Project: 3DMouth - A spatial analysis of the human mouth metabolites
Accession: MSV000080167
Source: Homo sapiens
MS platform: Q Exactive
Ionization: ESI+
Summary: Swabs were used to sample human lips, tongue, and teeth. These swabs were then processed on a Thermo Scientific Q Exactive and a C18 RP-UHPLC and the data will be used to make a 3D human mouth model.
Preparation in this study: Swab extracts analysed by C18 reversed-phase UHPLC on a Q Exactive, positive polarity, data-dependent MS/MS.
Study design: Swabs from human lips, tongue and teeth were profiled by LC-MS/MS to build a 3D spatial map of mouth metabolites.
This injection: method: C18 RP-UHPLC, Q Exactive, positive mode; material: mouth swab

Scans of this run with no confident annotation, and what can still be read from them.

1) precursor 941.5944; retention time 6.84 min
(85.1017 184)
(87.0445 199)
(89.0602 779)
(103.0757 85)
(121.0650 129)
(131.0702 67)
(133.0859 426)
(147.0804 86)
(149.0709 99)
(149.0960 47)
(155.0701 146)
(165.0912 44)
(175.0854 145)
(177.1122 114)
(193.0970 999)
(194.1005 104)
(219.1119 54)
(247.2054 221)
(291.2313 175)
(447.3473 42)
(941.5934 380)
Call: By mass alone: 103.0757 C5H11O2+, 89.0602 C4H9O2+, 87.0445 C4H7O2+, 85.1017 C6H13+.

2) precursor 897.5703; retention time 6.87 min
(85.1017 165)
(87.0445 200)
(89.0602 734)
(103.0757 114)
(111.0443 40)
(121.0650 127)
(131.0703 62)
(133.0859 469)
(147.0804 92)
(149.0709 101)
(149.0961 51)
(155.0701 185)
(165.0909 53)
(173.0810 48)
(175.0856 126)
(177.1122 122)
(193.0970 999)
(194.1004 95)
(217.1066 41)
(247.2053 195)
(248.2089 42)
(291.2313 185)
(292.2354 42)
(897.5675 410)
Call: By mass alone: 103.0757 C5H11O2+, 89.0602 C4H9O2+, 87.0445 C4H7O2+, 85.1017 C6H13+.

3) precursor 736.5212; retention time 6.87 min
(85.1017 205) [C6H13+]
(87.0445 223) [C4H7O2+]
(89.0602 999) [C4H9O2+]
(95.0162 45)
(103.0757 490) [C5H11O2+]
(111.0443 73) [C6H7O2+]
(121.0650 136) [C8H9O+]
(131.0703 80) [C6H11O3+]
(133.0859 701)
(147.0472 54)
(147.0804 97) [C10H11O+]
(147.1012 107) [C7H15O3+]
(149.0961 49) [C10H13O+]
(155.0701 322)
(163.1116 42) [C11H15O+]
(165.0909 96) [C10H13O2+]
(173.0807 101) [C8H13O4+]
(175.0970 43) [C8H15O4+]
(177.1121 213) [C8H17O4+]
(208.1017 62)
(217.1067 91) [C10H17O5+]
(261.2209 201) [C18H29O+]
(305.2470 254) [C20H33O2+]
(306.2502 62)
(344.9757 47)
(349.2736 43) [C22H37O3+]
(719.4939 68) [C38H71O12+ (loss of NH3)]
(736.5205 64) [C38H74NO12+ precursor]
Call: Ion C38H74NO12+, likely [M+NH4]+ of C38H70O12; structure open. Estimated probability 0.70.
Candidates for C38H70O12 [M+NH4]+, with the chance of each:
- CCCCCCCCCCc1ccc(OCCOCCOCCOCCOCCOCCOCCOCCOCCOCCOCCO)cc1 (in silico), p=0.09
- CCCCCCCCCc1ccc(OCCOCCOCCOCCOCCOCCOCCOCCOCCOCCOCCOC)cc1, p=0.04
- not listed, p=0.87

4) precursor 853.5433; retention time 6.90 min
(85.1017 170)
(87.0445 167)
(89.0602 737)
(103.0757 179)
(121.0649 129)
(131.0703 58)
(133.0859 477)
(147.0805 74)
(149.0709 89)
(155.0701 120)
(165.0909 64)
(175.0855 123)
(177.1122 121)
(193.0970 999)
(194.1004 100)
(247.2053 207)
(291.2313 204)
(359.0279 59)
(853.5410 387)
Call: By mass alone: 103.0757 C5H11O2+, 89.0602 C4H9O2+, 87.0445 C4H7O2+, 85.1017 C6H13+.

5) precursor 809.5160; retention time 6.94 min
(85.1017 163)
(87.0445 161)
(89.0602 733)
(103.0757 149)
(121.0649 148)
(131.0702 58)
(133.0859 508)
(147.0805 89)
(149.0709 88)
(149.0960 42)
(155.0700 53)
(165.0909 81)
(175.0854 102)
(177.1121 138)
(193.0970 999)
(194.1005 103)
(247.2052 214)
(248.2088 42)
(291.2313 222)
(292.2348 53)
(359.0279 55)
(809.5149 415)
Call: By mass alone: 103.0757 C5H11O2+, 89.0602 C4H9O2+, 87.0445 C4H7O2+, 85.1017 C6H13+.

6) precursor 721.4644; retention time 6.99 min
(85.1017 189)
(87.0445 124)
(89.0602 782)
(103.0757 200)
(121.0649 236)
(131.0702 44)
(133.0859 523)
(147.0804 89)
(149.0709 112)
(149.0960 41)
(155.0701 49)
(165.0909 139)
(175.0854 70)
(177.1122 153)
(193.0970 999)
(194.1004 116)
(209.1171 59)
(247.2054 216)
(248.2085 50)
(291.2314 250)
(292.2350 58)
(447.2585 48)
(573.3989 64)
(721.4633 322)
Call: By mass alone: 103.0757 C5H11O2+, 89.0602 C4H9O2+, 87.0445 C4H7O2+, 85.1017 C6H13+.

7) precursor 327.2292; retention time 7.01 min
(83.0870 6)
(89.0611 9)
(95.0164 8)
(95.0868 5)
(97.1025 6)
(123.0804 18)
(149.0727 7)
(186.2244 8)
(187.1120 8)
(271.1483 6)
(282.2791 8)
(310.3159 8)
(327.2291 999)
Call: Best ion formula, uncertain: C20H32NaO2+. A better scan would help confirm this.

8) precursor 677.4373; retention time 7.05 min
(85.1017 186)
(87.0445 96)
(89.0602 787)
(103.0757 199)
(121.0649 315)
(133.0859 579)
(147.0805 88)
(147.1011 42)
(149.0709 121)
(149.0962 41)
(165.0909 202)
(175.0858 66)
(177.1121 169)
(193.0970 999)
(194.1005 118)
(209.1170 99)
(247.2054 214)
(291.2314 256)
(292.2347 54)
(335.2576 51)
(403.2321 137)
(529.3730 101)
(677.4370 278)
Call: By mass alone: 103.0757 C5H11O2+, 89.0602 C4H9O2+, 87.0445 C4H7O2+, 85.1017 C6H13+. Ranked ion formulas (unconfirmed): C37H61N2O9+ 0.20.

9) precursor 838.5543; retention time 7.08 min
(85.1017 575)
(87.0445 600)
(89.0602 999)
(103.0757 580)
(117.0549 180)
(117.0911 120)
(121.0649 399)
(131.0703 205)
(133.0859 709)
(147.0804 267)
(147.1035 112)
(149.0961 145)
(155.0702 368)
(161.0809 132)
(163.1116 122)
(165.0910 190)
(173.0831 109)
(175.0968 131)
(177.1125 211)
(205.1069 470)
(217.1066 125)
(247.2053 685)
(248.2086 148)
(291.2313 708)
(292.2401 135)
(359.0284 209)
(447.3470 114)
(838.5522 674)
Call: By mass alone: 117.0549 C5H9O3+, 103.0757 C5H11O2+, 89.0602 C4H9O2+, 87.0445 C4H7O2+, 85.1017 C6H13+.

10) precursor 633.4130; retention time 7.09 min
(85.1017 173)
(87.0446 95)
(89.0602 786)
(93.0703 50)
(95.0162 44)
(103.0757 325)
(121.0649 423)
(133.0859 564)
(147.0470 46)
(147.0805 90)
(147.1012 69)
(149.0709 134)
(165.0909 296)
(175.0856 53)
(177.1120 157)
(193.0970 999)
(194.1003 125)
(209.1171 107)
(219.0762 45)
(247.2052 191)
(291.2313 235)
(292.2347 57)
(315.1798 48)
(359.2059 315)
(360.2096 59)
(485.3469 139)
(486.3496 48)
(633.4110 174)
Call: By mass alone: 103.0757 C5H11O2+, 93.0703 C7H9+, 89.0602 C4H9O2+, 87.0446 C4H7O2+, 85.1017 C6H13+.

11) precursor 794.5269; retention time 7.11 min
(85.1017 533) [C6H13+]
(87.0445 505) [C4H7O2+]
(89.0601 999) [C4H9O2+]
(103.0757 580) [C5H11O2+]
(117.0548 160) [C5H9O3+]
(121.0649 336) [C8H9O+]
(131.0703 184) [C6H11O3+]
(133.0859 683)
(135.0802 89) [C9H11O+]
(147.0803 250) [C10H11O+]
(147.1010 120) [C7H15O3+]
(149.0961 114) [C10H13O+]
(155.0701 176)
(161.0810 105) [C7H13O4+]
(163.1115 103) [C11H15O+]
(165.0909 207) [C10H13O2+]
(175.0968 108) [C8H15O4+]
(177.1123 203) [C8H17O4+]
(205.1068 406) [C9H17O5+]
(247.2053 589) [C17H27O+]
(248.2089 125)
(273.2206 87) [C19H29O+]
(291.2314 647) [C19H31O2+]
(292.2345 145)
(335.2576 96) [C21H35O3+]
(359.0280 203)
(447.3469 86)
(794.5248 586) [C40H76NO14+ precursor]
Call: Best ion formula, uncertain: C40H76NO14+. Estimated probability 0.59.
Candidates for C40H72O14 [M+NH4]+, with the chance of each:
- CCCCCCCCCc1ccc(OCCOCCOCCOCCOCCOCCOCCOCCOCCOCCOCCOCCC(=O)O)cc1, p=0.13
- not listed, p=0.87

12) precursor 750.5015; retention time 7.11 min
(85.1017 422) [C6H13+]
(87.0445 349) [C4H7O2+]
(89.0602 867) [C4H9O2+]
(95.0162 97)
(103.0757 999) [C5H11O2+]
(117.0548 120) [C5H9O3+]
(121.0649 311) [C8H9O+]
(131.0703 127) [C6H11O3+]
(133.0859 591)
(135.0804 78) [C9H11O+]
(147.0472 109)
(147.0804 209) [C10H11O+]
(147.1013 205) [C7H15O3+]
(149.0961 106) [C10H13O+]
(155.0701 168)
(161.0809 82) [C7H13O4+]
(163.1116 86) [C11H15O+]
(165.0909 162) [C10H13O2+]
(177.1124 176) [C8H17O4+]
(205.1069 266) [C9H17O5+]
(247.2054 462) [C17H27O+]
(248.2087 88)
(291.2314 531) [C19H31O2+]
(292.2351 116)
(335.2574 91) [C21H35O3+]
(359.0280 570)
(447.3463 89)
(750.4990 460) [C38H72NO13+ precursor]
Call: Ion C38H72NO13+, likely [M+NH4]+ of C38H68O13; structure open. Estimated probability 0.72.
Candidates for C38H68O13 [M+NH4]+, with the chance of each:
- CCCCCCCCCc1ccc(OCCOCCOCCOCCOCCOCCOCCOCCOCCOCCOCCC(=O)O)cc1, p=0.24
- CCCCCCCCCc1ccc(OCCOCCOCCOCCOCCOCCOCCOCCOCCOCCOCC(=O)OC)cc1, p=0.04
- not listed, p=0.72

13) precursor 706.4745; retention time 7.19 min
(85.1017 517) [C6H13+]
(87.0445 382) [C4H7O2+]
(89.0602 999) [C4H9O2+]
(103.0757 472) [C5H11O2+]
(117.0548 113) [C5H9O3+]
(121.0649 401) [C8H9O+]
(131.0703 126) [C6H11O3+]
(133.0859 688)
(135.0805 78) [C9H11O+]
(147.0804 253) [C10H11O+]
(147.1015 87) [C7H15O3+]
(149.0961 105) [C10H13O+]
(161.0809 80) [C7H13O4+]
(163.1116 83) [C11H15O+]
(165.0909 242) [C10H13O2+]
(175.0966 75) [C8H15O4+]
(177.1123 180) [C8H17O4+]
(191.1064 71) [C12H15O2+]
(205.1069 306) [C9H17O5+]
(209.1172 92) [C12H17O3+]
(247.2054 555) [C17H27O+]
(248.2088 111)
(273.2209 74) [C19H29O+]
(291.2314 596) [C19H31O2+]
(292.2348 136)
(335.2571 102) [C21H35O3+]
(359.0281 228)
(706.4736 516) [C36H68NO12+ precursor]
Call: [M+NH4]+ of C36H64O12; a weak lead is CCCCCCCCCc1ccc(OCCOCCOCCOCCOCCOCCOCCOCCOCCOCCC(=O)O)cc1 or something close to it. Estimated probability 0.50.
Candidates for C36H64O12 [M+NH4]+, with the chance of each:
- CCCCCCCCCc1ccc(OCCOCCOCCOCCOCCOCCOCCOCCOCCOCCC(=O)O)cc1, p=0.10
- CCCCCCCCCc1ccc(OCCOCCOCCOCCOCCOCCOCCOCCOCCOCC(=O)OC)cc1, p=0.05
- not listed, p=0.85

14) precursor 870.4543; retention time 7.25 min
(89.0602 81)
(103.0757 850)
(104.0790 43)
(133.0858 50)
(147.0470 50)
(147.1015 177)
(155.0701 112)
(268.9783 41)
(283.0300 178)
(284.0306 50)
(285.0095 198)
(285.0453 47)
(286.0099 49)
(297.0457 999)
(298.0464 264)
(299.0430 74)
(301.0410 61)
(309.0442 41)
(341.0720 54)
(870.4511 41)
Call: By mass alone: 103.0757 C5H11O2+, 89.0602 C4H9O2+.

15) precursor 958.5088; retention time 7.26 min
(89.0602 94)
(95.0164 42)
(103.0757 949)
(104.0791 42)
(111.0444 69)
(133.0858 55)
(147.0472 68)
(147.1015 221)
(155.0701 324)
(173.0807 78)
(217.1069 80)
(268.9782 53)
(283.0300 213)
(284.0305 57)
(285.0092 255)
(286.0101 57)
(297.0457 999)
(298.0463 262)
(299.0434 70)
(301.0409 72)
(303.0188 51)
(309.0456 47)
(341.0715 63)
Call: By mass alone: 111.0444 C6H7O2+, 103.0757 C5H11O2+, 89.0602 C4H9O2+.

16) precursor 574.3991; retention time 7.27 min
(83.0861 76) [C6H11+]
(85.1017 340) [C6H13+]
(87.0445 186) [C4H7O2+]
(89.0602 999) [C4H9O2+]
(93.0704 63) [C7H9+]
(95.0163 60)
(103.0757 466) [C5H11O2+]
(121.0649 488) [C8H9O+]
(133.0860 756)
(134.0893 59)
(147.0469 56)
(147.0805 142) [C10H11O+]
(147.1013 108) [C7H15O3+]
(165.0909 321) [C10H13O2+]
(177.1123 206) [C8H17O4+]
(193.0970 58)
(205.1072 82) [C9H17O5+]
(209.1170 154) [C12H17O3+]
(219.0760 107)
(247.2055 347) [C17H27O+]
(248.2088 85)
(291.2315 420) [C19H31O2+]
(292.2347 103)
(335.2575 72) [C21H35O3+]
(403.2324 224) [C20H35O8+ (loss of C10H21NO)]
(404.2353 73)
(529.3732 112) [C29H53O8+ (loss of CH3NO)]
(574.3945 287) [C30H56NO9+ precursor]
Call: [M+NH4]+ of C30H52O9; a weak lead is CCCCCCCCCc1ccc(OCCOCCOCCOCCOCCOCCOCCC(=O)O)cc1 or something close to it. Estimated probability 0.51.
Candidates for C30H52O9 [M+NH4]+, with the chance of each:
- CCCCCCCCCc1ccc(OCCOCCOCCOCCOCCOCCOCCC(=O)O)cc1, p=0.29
- CCCCCCCCCc1ccc(OCCOCCOCCOCCOCCOCCOCCOC=O)cc1 (in silico), p=0.04
- not listed, p=0.67

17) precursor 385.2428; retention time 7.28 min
(89.0602 860) [C4H9O2+]
(103.0757 999) [C5H11O2+]
(104.0790 58)
(133.0859 439)
(147.1014 229) [C7H15O3+]
(177.1119 81) [C8H17O4+]
(297.0462 42)
Call: [M+H]+ of C17H36O9; a weak lead is COCCOCCOCCOCCOCCOCCOCCOCCO or something close to it. Class: Organooxygen compounds. Estimated probability 0.51.
Candidates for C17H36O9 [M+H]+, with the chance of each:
- COCCOCCOCCOCCOCCOCCOCCOCCO, p=0.39
- not listed, p=0.61

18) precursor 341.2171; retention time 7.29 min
(89.0602 825) [C4H9O2+]
(103.0757 999) [C5H11O2+]
(104.0789 58)
(133.0860 436)
(147.1015 245) [C7H15O3+ (loss of C8H18O5)]
(177.1124 68) [C8H17O4+ (loss of C7H16O4)]
Call: [M+H]+ of C15H32O8; a weak lead is COCCOCCOCCOCCOCCOCCOCCO or something close to it. Class: Organooxygen compounds. Estimated probability 0.52.
Candidates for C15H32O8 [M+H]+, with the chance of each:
- COCCOCCOCCOCCOCCOCCOCCO, p=0.41
- not listed, p=0.59

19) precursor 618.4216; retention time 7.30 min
(83.0860 71) [C6H11+]
(85.1017 351) [C6H13+]
(87.0445 210) [C4H7O2+]
(89.0602 999) [C4H9O2+]
(103.0757 275) [C5H11O2+]
(117.0548 71) [C5H9O3+]
(121.0649 442) [C8H9O+]
(131.0703 78) [C6H11O3+]
(133.0859 771)
(134.0894 56)
(135.0805 61) [C9H11O+]
(147.0804 168) [C10H11O+]
(147.1015 58) [C7H15O3+]
(149.0960 71) [C10H13O+]
(165.0909 292) [C10H13O2+]
(177.1121 231) [C8H17O4+]
(205.1070 156) [C9H17O5+]
(209.1173 116) [C12H17O3+]
(247.2054 402) [C17H27O+]
(248.2088 107)
(291.2314 535) [C19H31O2+]
(292.2349 142)
(335.2575 96) [C21H35O3+]
(359.0284 76)
(447.2585 153) [C22H39O9+ (loss of C10H21NO)]
(573.3990 131) [C31H57O9+ (loss of CH3NO)]
(574.4020 57)
(618.4208 430) [C32H60NO10+ precursor]
Call: Ion C32H60NO10+, likely [M+NH4]+ of C32H56O10; structure open. Estimated probability 0.76.
